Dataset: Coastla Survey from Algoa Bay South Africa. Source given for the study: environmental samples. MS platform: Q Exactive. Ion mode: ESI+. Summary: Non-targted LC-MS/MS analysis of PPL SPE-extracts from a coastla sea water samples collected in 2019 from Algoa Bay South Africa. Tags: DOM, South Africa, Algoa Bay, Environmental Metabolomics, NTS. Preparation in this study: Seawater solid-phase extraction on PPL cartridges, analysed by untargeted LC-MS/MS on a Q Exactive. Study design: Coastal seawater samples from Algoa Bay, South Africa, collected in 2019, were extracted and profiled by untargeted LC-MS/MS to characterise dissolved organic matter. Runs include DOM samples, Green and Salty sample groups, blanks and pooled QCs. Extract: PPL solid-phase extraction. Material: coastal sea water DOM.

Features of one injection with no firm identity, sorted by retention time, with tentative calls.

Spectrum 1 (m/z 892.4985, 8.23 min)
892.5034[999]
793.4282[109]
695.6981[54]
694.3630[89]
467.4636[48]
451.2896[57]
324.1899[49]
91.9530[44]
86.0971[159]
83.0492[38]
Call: Small ions: 86.0971 C5H12N+, 83.0492 C5H7O+. Possible markers: 86.0971 (leucine or isoleucine immonium).

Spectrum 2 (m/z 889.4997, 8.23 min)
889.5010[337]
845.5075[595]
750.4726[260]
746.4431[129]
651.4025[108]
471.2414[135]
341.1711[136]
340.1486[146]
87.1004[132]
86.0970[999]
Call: Small ions: 86.0970 C5H12N+. Possible markers: 86.0970 (leucine or isoleucine immonium).

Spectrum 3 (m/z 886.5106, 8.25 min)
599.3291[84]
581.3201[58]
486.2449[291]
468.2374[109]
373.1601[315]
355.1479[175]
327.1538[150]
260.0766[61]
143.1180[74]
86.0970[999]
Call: Small ions: 143.1180 C7H15N2O+, 86.0970 C5H12N+. Possible markers: 86.0970 (leucine or isoleucine immonium).

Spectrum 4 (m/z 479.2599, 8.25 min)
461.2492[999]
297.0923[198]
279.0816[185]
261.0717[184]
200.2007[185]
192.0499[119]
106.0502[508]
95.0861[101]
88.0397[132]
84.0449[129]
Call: Small ions: 106.0502 C3H8NO3+, 95.0861 C7H11+, 88.0397 C3H6NO2+, 84.0449 C4H6NO+.

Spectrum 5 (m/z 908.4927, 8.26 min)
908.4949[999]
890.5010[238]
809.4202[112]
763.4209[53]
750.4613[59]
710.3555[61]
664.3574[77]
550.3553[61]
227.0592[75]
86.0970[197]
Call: Small ions: 86.0970 C5H12N+. Possible markers: 86.0970 (leucine or isoleucine immonium).

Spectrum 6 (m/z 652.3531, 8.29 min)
652.3531[999] <C29H51N5NaO10+ precursor>
539.2692[246] <C23H40N4NaO9+>
495.2431[44] <C21H36N4NaO8+>
426.1845[181]
382.1594[45] <C15H25N3NaO7+>
380.2521[104]
313.1010[75]
267.1685[83] <C12H24N2NaO3+>
267.0949[66]
86.0969[56] <C5H12N+>
Call: Tentative composition C29H51N5NaO10+.

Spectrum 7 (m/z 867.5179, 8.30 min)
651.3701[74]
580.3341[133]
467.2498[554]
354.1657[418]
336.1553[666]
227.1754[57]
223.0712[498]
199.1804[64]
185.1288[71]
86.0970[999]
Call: Small ions: 86.0970 C5H12N+. Possible markers: 86.0970 (leucine or isoleucine immonium).

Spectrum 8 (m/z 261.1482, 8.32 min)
261.1485[999] <C16H21O3+ precursor>
243.1375[444]
215.1429[431] <C15H19O+ (CH2O2 lost)>
201.1272[348] <C14H17O+ (C2H4O2 lost)>
173.1327[251] <C13H17+ (C3H4O3 lost)>
159.0807[296] <C11H11O+>
145.1012[232] <C11H13+>
135.0803[279] <C9H11O+>
131.0857[232] <C10H11+>
107.0858[326] <C8H11+>
Call: The ion is C16H21O3+.
Ranked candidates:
- CC1=CCCC2=CC(C)(OC2=O)C(C)(C)C=CC1=O as [M+H]+, p=0.04
- 7-oxobrefeldin A, CC1CCCC=CC2CC(=O)CC2C(O)C=CC(=O)O1 as [M+H-H2O]+, p=0.04
- CC1=C2C3=C(C)C(=O)OC3(C)CCC(C)C2CC1=O as [M+H]+, p=0.03
- other, p=0.89
